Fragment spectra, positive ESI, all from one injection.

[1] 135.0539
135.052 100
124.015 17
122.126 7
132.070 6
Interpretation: Tentative composition C5H8N2NaO+. Another ion of the same compound would help confirm this. Elutes at 3.8 min.

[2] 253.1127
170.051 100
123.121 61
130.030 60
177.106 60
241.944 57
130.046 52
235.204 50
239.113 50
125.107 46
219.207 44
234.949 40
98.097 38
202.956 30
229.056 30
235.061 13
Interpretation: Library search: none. Formula: undetermined. Elutes at 3.8 min.

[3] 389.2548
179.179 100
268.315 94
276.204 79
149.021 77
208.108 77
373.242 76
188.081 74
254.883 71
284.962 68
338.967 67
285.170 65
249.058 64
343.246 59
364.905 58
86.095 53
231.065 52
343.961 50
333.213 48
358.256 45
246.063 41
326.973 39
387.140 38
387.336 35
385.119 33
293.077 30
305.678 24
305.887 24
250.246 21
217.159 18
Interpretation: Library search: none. Formula: undetermined. Mass differences fit CH2O2 to 343.246. Elutes at 3.8 min.

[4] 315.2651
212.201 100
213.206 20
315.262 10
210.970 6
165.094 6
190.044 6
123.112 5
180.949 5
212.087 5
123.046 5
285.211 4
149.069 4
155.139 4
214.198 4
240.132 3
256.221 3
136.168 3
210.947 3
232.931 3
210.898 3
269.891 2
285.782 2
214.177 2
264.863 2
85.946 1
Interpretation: Tentative composition C17H35N2O3+. A better scan would help confirm this. (p = 0.85). Elutes at 4.0 min.
Peaks:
212.201: C13H26NO+
315.262: precursor
Structure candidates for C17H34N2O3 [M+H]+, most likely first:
2-[3-(decanoylamino)propyl-dimethylazaniumyl]acetate, CCCCCCCCCC(=O)NCCC[N+](C)(C)CC(=O)[O-], p=42%
other, p=58%

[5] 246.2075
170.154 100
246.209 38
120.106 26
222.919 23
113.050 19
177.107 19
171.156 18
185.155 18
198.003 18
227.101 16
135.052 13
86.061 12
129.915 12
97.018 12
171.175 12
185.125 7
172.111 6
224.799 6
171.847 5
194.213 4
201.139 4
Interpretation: Tentative composition C13H28NO3+. A better scan would help confirm this. Elutes at 4.1 min.

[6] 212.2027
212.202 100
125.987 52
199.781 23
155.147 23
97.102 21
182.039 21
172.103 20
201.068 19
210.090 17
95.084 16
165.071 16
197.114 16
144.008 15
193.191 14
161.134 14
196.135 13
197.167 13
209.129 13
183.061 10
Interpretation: Tentative composition C13H26NO+. Some main peaks are unassigned, so the spectrum may be mixed. Elutes at 4.1 min.

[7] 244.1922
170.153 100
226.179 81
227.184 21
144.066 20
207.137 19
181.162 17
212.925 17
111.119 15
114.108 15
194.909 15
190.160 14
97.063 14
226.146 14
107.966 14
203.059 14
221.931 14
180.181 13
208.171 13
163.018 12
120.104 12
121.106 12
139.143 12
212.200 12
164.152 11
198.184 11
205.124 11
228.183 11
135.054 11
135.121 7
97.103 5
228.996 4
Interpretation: Likely formula C13H25NO3 ([M+H]+, ion C13H26NO3+). Elutes at 4.2 min.

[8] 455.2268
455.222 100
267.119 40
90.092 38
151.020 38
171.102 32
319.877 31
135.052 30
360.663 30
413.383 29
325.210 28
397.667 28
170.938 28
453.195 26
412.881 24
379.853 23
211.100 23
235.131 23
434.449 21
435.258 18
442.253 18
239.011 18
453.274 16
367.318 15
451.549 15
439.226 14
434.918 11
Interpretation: Tentative composition C21H36NaO9+. Another ion of the same compound would help confirm this. Some main peaks are unassigned, so the spectrum may be mixed. Elutes at 4.4 min.

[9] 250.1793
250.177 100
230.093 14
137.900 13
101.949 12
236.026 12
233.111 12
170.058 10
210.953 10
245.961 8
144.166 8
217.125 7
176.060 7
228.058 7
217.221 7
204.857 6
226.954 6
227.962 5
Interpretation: Composition C13H25NNaO2+; not identified further. Another ion of the same compound would help confirm this. Elutes at 4.5 min.

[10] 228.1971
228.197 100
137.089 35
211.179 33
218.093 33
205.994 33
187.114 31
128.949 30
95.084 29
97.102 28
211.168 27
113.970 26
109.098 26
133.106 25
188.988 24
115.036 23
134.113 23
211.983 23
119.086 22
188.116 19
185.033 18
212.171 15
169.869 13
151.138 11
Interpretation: Tentative composition C13H26NO2+. Some main peaks are unassigned, so the spectrum may be mixed. Elutes at 4.5 min.

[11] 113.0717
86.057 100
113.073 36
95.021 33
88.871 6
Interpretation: Composition C5H9N2O+; not identified further. A better scan would help confirm this. Some main peaks are unassigned, so the spectrum may be mixed. Elutes at 4.6 min.

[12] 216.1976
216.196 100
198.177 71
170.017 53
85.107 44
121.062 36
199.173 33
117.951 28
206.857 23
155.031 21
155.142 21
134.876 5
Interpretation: Tentative composition C12H26NO2+. Some main peaks are unassigned, so the spectrum may be mixed. Elutes at 4.6 min.

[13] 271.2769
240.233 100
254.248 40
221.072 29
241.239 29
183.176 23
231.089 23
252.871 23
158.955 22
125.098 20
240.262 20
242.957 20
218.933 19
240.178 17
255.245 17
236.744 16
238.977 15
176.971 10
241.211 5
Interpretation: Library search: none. Formula candidates: C16H35N2O+ 0.44. Mass differences fit NH3 to 254.248, CH5N to 240.233. Elutes at 4.7 min.

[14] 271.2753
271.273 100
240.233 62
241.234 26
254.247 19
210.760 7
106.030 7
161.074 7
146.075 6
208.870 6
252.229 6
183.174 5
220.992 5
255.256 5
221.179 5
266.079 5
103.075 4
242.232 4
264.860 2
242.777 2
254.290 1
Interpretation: Likely formula C16H34N2O ([M+H]+, ion C16H35N2O+). A better scan would help confirm this. (p = 0.88). Elutes at 4.7 min.
Peaks:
183.174: C12H23O+
240.233: C15H30NO+
254.247: C16H32NO+
271.273: precursor

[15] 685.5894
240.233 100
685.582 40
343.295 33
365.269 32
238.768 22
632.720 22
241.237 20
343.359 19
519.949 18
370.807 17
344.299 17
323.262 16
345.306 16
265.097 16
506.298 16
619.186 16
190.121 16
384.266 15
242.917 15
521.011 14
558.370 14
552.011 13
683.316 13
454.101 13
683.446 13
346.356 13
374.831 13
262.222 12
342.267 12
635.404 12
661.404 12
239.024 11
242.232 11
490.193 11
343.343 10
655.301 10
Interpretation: Tentative composition C38H77N4O6+. Another ion of the same compound would help confirm this. Elutes at 4.7 min.

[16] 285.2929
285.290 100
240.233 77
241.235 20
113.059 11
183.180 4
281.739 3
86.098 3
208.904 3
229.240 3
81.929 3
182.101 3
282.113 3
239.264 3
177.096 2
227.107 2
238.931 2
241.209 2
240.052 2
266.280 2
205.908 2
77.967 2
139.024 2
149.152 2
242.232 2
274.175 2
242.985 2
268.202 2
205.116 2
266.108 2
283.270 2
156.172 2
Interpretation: Likely formula C17H36N2O ([M+H]+, ion C17H37N2O+). (p = 0.78). Elutes at 4.8 min.
Peaks:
240.233: C15H30NO+
285.290: precursor
Structure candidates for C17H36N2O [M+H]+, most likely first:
N-[3-(Dimethylamino)propyl]dodecanamide, CCCCCCCCCCCC(=O)NCCCN(C)C, p=13%
N-[2-(dimethylamino)ethyl]tridecanamide, CCCCCCCCCCCCC(=O)NCCN(C)C, p=12%
N-[3-(ethylamino)propyl]dodecanamide, CCCCCCCCCCCC(=O)NCCCNCC, p=7%
other, p=68%

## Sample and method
Species: Homo sapiens
Mass spectrometer: maXis
Method: C18 reverse phase, ESI positive, maXis
Extract: ethanol-water (1:1)
Clinical group: healthy
Material: hand skin swab
Dataset: Trace detection of skin molecules on objects Volunteers 1-11 MS/MS Data
MassIVE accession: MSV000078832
